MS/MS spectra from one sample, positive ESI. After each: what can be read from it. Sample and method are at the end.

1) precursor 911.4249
911.4232 / 100 C43H68NaO19+ (precursor) | 673.2332 / 31 C28H42NaO17+ | 671.2153 / 90 C28H40NaO17+ | 347.9577 / 5 | 198.8178 / 4 | 178.1445 / 4 | 168.1126 / 4
Tentative composition C43H68NaO19+. This ion alone may not settle the call. RT = 5.5 min

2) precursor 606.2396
367.3577 / 3 | 188.0540 / 25 | 132.1019 / 100 C6H14NO2+ | 86.0969 / 40 C5H12N+
Tentative composition C26H40NO15+. RT = 1.9 min

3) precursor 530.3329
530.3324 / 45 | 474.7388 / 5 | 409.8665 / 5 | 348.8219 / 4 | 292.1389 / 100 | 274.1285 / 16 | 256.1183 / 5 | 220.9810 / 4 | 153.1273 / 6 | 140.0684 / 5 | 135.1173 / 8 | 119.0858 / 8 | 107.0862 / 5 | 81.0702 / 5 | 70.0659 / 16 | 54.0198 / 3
Tentative formulas, best first: C27H48NO9+ (score 0.75, explains 77%). Under C27H48NO9+: fragment formulas: 292.1389 C12H22NO7+, 274.1285 C12H20NO6+, 256.1183 C12H18NO5+, 153.1273 C10H17O+, 135.1173 C10H15+, 119.0858 C9H11+, 107.0862 C8H11+, 81.0702 C6H9+, 70.0659 C4H8N+. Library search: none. RT = 4.5 min

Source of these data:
Source given for the study: Viridiplantae
Instrument: Orbitrap Fusion
Setting: botanical garden, adult live plants
Material: leaf
Project: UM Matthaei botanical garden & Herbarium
Tags: Plant peptides
